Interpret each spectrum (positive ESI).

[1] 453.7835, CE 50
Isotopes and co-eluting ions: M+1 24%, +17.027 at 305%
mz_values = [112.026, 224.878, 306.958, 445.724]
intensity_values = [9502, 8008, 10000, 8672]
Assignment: Likely inorganic or metal-containing ion. Retention time: 7.1 min.

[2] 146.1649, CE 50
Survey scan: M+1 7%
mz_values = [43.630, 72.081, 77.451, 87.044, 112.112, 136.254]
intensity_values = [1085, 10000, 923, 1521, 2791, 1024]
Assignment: Likely formula C7H19N3 ([M+H]+, ion C7H20N3+). Retention time: 7.6 min.
Structure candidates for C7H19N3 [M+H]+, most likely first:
spermidine, NCCCCNCCCN, p=30%
something else, p=70%
Fragment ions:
m/z 72.081 C4H10N+ loss of C3H10N2

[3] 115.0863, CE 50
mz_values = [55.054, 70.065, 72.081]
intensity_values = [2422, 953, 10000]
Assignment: Likely formula C5H10N2O ([M+H]+, ion C5H11N2O+). The spectrum may be mixed. Retention time: 8.2 min.
Fragment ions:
m/z 55.054 C4H7+ loss of CH4N2O
m/z 70.065 C4H8N+ loss of CH3NO
m/z 72.081 C4H10N+ loss of HNCO

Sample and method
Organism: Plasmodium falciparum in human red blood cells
Instrument: Thermo Orbitrap Exploris 240
Sample: time: 12 h; strain: PfD7-GFP; material: red blood cells; treatment: vehicle (DMSO); health: infected; chromatography: HILIC; Atlantis Premier BEH Z-HILIC (100 x 2.1mm, 1.7um)
Title: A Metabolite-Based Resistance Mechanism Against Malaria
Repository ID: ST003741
